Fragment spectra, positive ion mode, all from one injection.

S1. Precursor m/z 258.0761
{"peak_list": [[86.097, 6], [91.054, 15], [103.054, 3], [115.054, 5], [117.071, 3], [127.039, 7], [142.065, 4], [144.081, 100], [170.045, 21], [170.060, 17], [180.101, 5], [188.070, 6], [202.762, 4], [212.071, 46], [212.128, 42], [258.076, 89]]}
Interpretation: Likely formula C14H11NO4 ([M+H]+, ion C14H12NO4+). Estimated probability 0.86. Elutes at 453 s.
Fragment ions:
  91.054: C7H7+ (loss of C7H5NO4)
  115.054: C9H7+ (loss of C5H5NO4)
  127.039: C6H7O3+ (loss of C8H5NO)
  142.065: C10H8N+ (loss of C4H4O4)
  144.081: C10H10N+ (loss of C4H2O4)
  170.045: C7H8NO4+ (loss of C7H4)
  170.060: C11H8NO+ (loss of C3H4O3)
  188.070: C11H10NO2+ (loss of C3H2O2)
  212.071: C13H10NO2+ (loss of CH2O2)
  258.076: C14H12NO4+ precursor

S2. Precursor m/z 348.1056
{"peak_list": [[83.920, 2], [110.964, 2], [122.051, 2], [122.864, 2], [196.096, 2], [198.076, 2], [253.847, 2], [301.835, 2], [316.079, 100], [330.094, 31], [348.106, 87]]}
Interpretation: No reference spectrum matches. Formula candidates: C15H19NNaO7+, score 0.63; C12H23KNO8+, score 0.21. Top candidate: [M+Na]+ of C15H19NO7. Under C15H19NNaO7+: main product ions: 330.094 C15H17NNaO6+, 316.079 C14H15NNaO6+. Mass differences fit H2O to 330.094, CH4O to 316.079. Elutes at 379 s.

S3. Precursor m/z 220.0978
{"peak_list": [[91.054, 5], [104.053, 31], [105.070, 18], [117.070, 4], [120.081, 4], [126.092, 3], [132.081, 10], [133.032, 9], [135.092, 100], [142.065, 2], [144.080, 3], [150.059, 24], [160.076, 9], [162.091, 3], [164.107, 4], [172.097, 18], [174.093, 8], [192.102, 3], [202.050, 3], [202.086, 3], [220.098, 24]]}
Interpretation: Tentative composition C12H14NO3+. The call may need more than this one scan. Much of the strong signal is not assigned to this ion. Elutes at 380 s.

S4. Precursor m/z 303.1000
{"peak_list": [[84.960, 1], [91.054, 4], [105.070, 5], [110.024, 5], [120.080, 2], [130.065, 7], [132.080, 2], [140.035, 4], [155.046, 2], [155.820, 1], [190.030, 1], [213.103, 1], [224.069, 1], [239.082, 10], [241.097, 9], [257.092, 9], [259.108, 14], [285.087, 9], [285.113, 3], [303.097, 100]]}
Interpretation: Likely formula C15H14N2O5 ([M+H]+, ion C15H15N2O5+). Estimated probability 0.76. Elutes at 388 s.
Fragment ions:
  91.054: C7H7+
  105.070: C8H9+ (loss of C7H6N2O5)
  110.024: C5H4NO2+ (loss of C10H11NO3)
  120.080: C8H10N+ (loss of C7H5NO5)
  130.065: C9H8N+ (loss of C6H7NO5)
  132.080: C9H10N+ (loss of C6H5NO5)
  140.035: C6H6NO3+ (loss of C9H9NO2)
  155.046: C6H7N2O3+ (loss of C9H8O2)
  213.103: C13H13N2O+ (loss of C2H2O4)
  239.082: C14H11N2O2+ (loss of CH2O2 + H2O)
  241.097: C14H13N2O2+ (loss of CH2O3)
  257.092: C14H13N2O3+ (loss of CH2O2)
  259.108: C14H15N2O3+ (loss of CO2)
  285.087: C15H13N2O4+ (loss of H2O)
  303.097: C15H15N2O5+ precursor

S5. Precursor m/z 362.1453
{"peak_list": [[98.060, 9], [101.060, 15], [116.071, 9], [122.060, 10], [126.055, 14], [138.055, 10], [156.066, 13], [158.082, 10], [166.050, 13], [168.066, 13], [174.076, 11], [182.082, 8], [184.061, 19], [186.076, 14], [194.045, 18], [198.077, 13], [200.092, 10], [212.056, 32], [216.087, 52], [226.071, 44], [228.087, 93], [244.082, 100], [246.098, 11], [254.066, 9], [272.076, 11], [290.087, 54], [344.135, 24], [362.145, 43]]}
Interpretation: Likely formula C15H23NO9 ([M+H]+, ion C15H24NO9+). Estimated probability 0.85. Elutes at 420 s.
Fragment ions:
  98.060: C5H8NO+
  101.060: C5H9O2+
  116.071: C5H10NO2+
  122.060: C7H8NO+
  126.055: C6H8NO2+
  138.055: C7H8NO2+
  156.066: C7H10NO3+
  158.082: C7H12NO3+
  166.050: C8H8NO3+ (loss of C7H16O6)
  168.066: C8H10NO3+ (loss of C7H14O6)
  174.076: C7H12NO4+ (loss of C8H12O5)
  182.082: C9H12NO3+ (loss of C6H12O6)
  184.061: C8H10NO4+ (loss of C7H14O5)
  186.076: C8H12NO4+ (loss of C7H12O5)
  194.045: C9H8NO4+ (loss of C6H16O5)
  198.077: C9H12NO4+ (loss of C6H12O5)
  200.092: C9H14NO4+ (loss of C6H10O5)
  212.056: C9H10NO5+ (loss of C6H14O4)
  216.087: C9H14NO5+ (loss of C6H10O4)
  226.071: C10H12NO5+ (loss of C5H12O4)
  228.087: C10H14NO5+ (loss of C5H10O4)
  244.082: C10H14NO6+ (loss of C5H10O3)
  246.098: C10H16NO6+ (loss of C5H8O3)
  272.076: C11H14NO7+ (loss of C4H10O2)
  290.087: C11H16NO8+ (loss of C4H8O)
  344.135: C15H22NO8+ (loss of H2O)
  362.145: C15H24NO9+ precursor

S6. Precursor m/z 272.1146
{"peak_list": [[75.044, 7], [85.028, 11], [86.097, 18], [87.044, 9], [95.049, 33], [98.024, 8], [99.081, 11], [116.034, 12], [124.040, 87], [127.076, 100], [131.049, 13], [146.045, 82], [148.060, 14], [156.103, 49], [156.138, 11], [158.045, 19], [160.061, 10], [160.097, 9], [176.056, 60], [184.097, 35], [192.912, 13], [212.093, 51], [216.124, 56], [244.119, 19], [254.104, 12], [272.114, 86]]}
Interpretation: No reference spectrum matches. Formula candidates: C12H18NO6+, score 0.69. Top candidate: [M+H]+ of C12H17NO6. Under C12H18NO6+: assigned ions: 254.104 C12H16NO5+, 244.119 C11H18NO5+, 216.124 C10H18NO4+, 212.093 C10H14NO4+, 184.097 C9H14NO3+, 176.056 C6H10NO5+, 160.097 C7H14NO3+, 160.061 C6H10NO4+, 158.045 C6H8NO4+, 156.138 C9H18NO+, 156.103 C8H14NO2+, 148.060 C5H10NO4+, 146.045 C5H8NO4+, 131.049 C9H7O+, 127.076 C7H11O2+, 124.040 C6H6NO2+, 116.034 C4H6NO3+, 99.081 C6H11O+, 98.024 C4H4NO2+, 95.049 C6H7O+, 87.044 C4H7O2+, 86.097 C5H12N+, 85.028 C4H5O2+, 75.044 C3H7O2+. Mass differences fit H2O to 254.104, CO to 244.119, C2H4O2 to 212.093. Elutes at 404 s.

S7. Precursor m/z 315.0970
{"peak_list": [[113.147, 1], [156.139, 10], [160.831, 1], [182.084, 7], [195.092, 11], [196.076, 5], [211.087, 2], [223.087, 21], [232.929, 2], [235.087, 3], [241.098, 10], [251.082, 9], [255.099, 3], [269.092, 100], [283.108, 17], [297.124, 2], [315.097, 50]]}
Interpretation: Likely formula C16H14N2O5 ([M+H]+, ion C16H15N2O5+). Estimated probability 0.87. Elutes at 426 s.
Fragment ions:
  195.092: C13H11N2+ (loss of C3H4O5)
  196.076: C13H10NO+ (loss of C3H5NO4)
  223.087: C14H11N2O+ (loss of C2H4O4)
  241.098: C14H13N2O2+ (loss of C2H2O3)
  251.082: C15H11N2O2+ (loss of CH2O2 + H2O)
  269.092: C15H13N2O3+ (loss of CH2O2)
  315.097: C16H15N2O5+ precursor

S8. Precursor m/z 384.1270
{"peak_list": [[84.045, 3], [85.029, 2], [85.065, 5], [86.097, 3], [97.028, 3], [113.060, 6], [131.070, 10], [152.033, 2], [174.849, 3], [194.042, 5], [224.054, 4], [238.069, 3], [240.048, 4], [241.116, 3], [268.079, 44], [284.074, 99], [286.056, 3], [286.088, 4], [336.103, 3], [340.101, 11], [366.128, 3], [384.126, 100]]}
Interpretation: Likely formula C15H23NO9 ([M+Na]+, ion C15H23NNaO9+). This ion alone may not settle the call. Estimated probability 0.73. Elutes at 385 s.
Fragment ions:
  85.065: C5H9O+
  113.060: C6H9O2+
  131.070: C6H11O3+
  194.042: C7H9NNaO4+ (loss of C8H14O5)
  240.048: C8H11NNaO6+ (loss of C7H12O3)
  268.079: C10H15NNaO6+ (loss of C5H8O3)
  284.074: C10H15NNaO7+ (loss of C5H8O2)
  340.101: C13H19NNaO8+ (loss of C2H4O)
  384.126: C15H23NNaO9+ precursor

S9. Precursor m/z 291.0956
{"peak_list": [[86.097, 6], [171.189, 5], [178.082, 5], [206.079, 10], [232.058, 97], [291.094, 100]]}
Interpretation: Tentative composition C12H16N2NaO5+. Estimated probability 0.62. Elutes at 447 s.
Fragment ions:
  86.097: C5H12N+
  206.079: C9H13NNaO3+ (loss of C3H3NO2)
  232.058: C10H11NNaO4+ (loss of C2H5NO)
  291.094: C12H16N2NaO5+ precursor

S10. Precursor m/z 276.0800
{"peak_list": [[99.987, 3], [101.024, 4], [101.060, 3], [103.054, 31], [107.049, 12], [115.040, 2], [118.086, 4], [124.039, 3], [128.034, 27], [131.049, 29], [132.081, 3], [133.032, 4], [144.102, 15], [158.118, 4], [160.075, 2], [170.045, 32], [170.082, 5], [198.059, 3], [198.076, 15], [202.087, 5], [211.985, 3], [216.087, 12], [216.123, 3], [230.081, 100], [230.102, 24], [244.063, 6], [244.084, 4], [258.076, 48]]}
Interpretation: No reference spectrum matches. No confident formula. Fragments with one fitting formula: 103.054 C8H7+. Elutes at 394 s.

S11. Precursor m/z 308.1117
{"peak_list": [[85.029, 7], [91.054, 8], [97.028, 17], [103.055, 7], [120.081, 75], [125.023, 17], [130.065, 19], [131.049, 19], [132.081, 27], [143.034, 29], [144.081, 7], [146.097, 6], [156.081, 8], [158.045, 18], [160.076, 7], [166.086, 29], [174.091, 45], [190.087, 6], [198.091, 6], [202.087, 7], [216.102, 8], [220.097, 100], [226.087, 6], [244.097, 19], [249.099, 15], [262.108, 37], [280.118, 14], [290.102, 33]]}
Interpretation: Likely formula C15H17NO6 ([M+H]+, ion C15H18NO6+). Likely class: Carboxylic acids and derivatives. Estimated probability 0.79. Elutes at 433 s.
Fragment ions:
  85.029: C4H5O2+
  91.054: C7H7+
  97.028: C5H5O2+
  103.055: C8H7+
  120.081: C8H10N+ (loss of C7H8O6)
  125.023: C6H5O3+ (loss of C9H13NO3)
  130.065: C9H8N+ (loss of C6H10O6)
  131.049: C9H7O+ (loss of C6H11NO5)
  132.081: C9H10N+ (loss of C6H8O6)
  143.034: C6H7O4+ (loss of C9H11NO2)
  144.081: C10H10N+ (loss of C5H8O6)
  146.097: C10H12N+ (loss of C5H6O6)
  156.081: C11H10N+ (loss of C4H8O6)
  158.045: C6H8NO4+ (loss of C9H10O2)
  160.076: C10H10NO+ (loss of C5H8O5)
  166.086: C9H12NO2+ (loss of C6H6O4)
  174.091: C11H12NO+ (loss of C4H6O5)
  190.087: C11H12NO2+ (loss of C4H6O4)
  198.091: C13H12NO+ (loss of C2H6O5)
  202.087: C12H12NO2+ (loss of C3H6O4)
  216.102: C13H14NO2+ (loss of C2H4O4)
  220.097: C12H14NO3+ (loss of C3H4O3)
  226.087: C14H12NO2+ (loss of CH6O4)
  244.097: C14H14NO3+ (loss of CH2O2 + H2O)
  249.099: C13H15NO4+•
  262.108: C14H16NO4+ (loss of CH2O2)
  280.118: C14H18NO5+ (loss of CO)
  290.102: C15H16NO5+ (loss of H2O)

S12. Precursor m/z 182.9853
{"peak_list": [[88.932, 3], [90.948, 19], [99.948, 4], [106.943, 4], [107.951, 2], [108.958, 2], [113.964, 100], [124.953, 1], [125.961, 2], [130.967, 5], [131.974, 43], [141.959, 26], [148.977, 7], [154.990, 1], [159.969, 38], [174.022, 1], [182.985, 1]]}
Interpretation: Reads as inorganic or metal-containing ion. Estimated probability 0.80. Elutes at 456 s.

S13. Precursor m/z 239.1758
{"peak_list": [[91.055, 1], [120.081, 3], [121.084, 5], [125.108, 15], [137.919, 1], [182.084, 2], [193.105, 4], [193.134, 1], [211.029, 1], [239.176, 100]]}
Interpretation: Tentative composition C13H23N2O2+. Estimated probability 0.74. Elutes at 419 s.
Fragment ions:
  91.055: C7H7+ (loss of C6H16N2O2)
  120.081: C8H10N+ (loss of C5H13NO2)
  125.108: C7H13N2+ (loss of C6H10O2)
  193.134: C11H17N2O+ (loss of C2H6O)
  239.176: C13H23N2O2+ precursor

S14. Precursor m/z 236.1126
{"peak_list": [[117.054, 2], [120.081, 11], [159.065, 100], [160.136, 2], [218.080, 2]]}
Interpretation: [M+NH4]+ of C9H14O6; probably triacetin, CC(=O)OCC(COC(C)=O)OC(C)=O or a near isomer. Estimated probability 0.85. Elutes at 393 s.
Structure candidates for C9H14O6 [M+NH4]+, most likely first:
  triacetin, CC(=O)OCC(COC(C)=O)OC(C)=O (45%)
  none of these (55%)
Fragment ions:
  159.065: C7H11O4+ (loss of C2H7NO2)

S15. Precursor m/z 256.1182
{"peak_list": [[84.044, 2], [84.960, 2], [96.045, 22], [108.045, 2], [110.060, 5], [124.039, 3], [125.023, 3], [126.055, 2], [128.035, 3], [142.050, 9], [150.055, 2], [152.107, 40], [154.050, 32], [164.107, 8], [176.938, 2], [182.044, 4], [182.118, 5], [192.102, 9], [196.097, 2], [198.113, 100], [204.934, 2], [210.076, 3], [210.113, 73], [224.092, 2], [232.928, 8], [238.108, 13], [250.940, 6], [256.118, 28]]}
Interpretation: Tentative composition C12H18NO5+. The call may need more than this one scan. Estimated probability 0.57. Elutes at 465 s.
Fragment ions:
  96.045: C5H6NO+ (loss of C7H12O4)
  110.060: C6H8NO+ (loss of C6H10O4)
  142.050: C6H8NO3+ (loss of C6H10O2)
  152.107: C9H14NO+ (loss of C3H4O4)
  154.050: C7H8NO3+ (loss of C5H10O2)
  164.107: C10H14NO+ (loss of C2H4O4)
  182.044: C8H8NO4+ (loss of C4H10O)
  182.118: C10H16NO2+ (loss of C2H2O3)
  192.102: C11H14NO2+ (loss of CH2O2 + H2O)
  198.113: C10H16NO3+ (loss of C2H2O2)
  210.113: C11H16NO3+ (loss of CH2O2)
  238.108: C12H16NO4+ (loss of H2O)
  256.118: C12H18NO5+ precursor

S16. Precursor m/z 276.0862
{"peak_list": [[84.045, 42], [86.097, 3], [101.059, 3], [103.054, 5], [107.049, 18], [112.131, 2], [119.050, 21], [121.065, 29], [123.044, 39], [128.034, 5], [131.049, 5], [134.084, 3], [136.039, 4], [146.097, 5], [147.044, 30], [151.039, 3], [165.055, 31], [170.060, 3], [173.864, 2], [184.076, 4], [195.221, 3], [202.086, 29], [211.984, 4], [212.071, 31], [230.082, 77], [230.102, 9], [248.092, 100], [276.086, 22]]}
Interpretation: Tentative composition C14H14NO5+. A better scan would help confirm this. Estimated probability 0.53. Elutes at 373 s.
Fragment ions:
  84.045: C4H6NO+ (loss of C10H8O4)
  103.054: C8H7+ (loss of C6H7NO5)
  107.049: C7H7O+ (loss of C7H7NO4)
  119.050: C8H7O+ (loss of C6H7NO4)
  121.065: C8H9O+ (loss of C6H5NO4)
  123.044: C7H7O2+ (loss of C7H7NO3)
  128.034: C5H6NO3+ (loss of C9H8O2)
  131.049: C9H7O+ (loss of C5H7NO4)
  146.097: C10H12N+ (loss of C4H2O5)
  147.044: C9H7O2+ (loss of C5H7NO3)
  165.055: C9H9O3+ (loss of C5H5NO2)
  184.076: C12H10NO+ (loss of C2H4O4)
  202.086: C12H12NO2+ (loss of C2H2O3)
  212.071: C13H10NO2+ (loss of CH2O2 + H2O)
  230.082: C13H12NO3+ (loss of CH2O2)
  248.092: C13H14NO4+ (loss of CO)
  276.086: C14H14NO5+ precursor

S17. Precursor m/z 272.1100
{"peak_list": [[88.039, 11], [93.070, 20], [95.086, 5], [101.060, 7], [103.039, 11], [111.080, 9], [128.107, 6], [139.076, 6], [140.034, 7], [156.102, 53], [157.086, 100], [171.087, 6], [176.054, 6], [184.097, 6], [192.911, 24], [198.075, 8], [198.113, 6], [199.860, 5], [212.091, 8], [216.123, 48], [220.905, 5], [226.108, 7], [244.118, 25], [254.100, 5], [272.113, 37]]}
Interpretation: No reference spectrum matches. Formula candidates: C10H19NNaO6+, score 0.18. Fragments with one fitting formula: 171.087 C6H11N4O2+, 156.102 C8H14NO2+, 103.039 C4H7O3+, 101.060 C5H9O2+, 95.086 C7H11+, 93.070 C7H9+, 88.039 C3H6NO2+. Elutes at 363 s.

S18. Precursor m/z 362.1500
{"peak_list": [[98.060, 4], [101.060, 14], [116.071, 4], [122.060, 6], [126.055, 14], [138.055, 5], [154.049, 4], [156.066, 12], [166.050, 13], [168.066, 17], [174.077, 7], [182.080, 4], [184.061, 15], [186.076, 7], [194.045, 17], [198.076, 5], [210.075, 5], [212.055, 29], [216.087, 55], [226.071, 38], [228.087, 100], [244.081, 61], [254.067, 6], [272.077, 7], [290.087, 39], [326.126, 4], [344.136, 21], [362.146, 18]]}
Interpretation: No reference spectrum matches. No confident formula. Fragments with one fitting formula: 156.066 C7H10NO3+. Elutes at 384 s.

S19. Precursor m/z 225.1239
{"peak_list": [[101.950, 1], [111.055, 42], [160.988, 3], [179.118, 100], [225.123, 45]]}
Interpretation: Likely formula C11H16N2O3 ([M+H]+, ion C11H17N2O3+). Estimated probability 0.90. Elutes at 378 s.
Fragment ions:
  111.055: C5H7N2O+ (loss of C6H10O2)
  179.118: C10H15N2O+ (loss of CH2O2)
  225.123: C11H17N2O3+ precursor

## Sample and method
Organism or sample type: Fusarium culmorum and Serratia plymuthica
MS platform: Q-Exactive
Study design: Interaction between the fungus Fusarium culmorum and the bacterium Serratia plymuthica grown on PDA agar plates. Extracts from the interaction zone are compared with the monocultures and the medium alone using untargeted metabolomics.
Preparation in this study: Extracts from PDA agar plates; untargeted LC-MS/MS on a Q-Exactive.
Medium: PDA agar
Treatment: co-culture interaction zone
Project: Fusarium - Serratia Interaction
Accession: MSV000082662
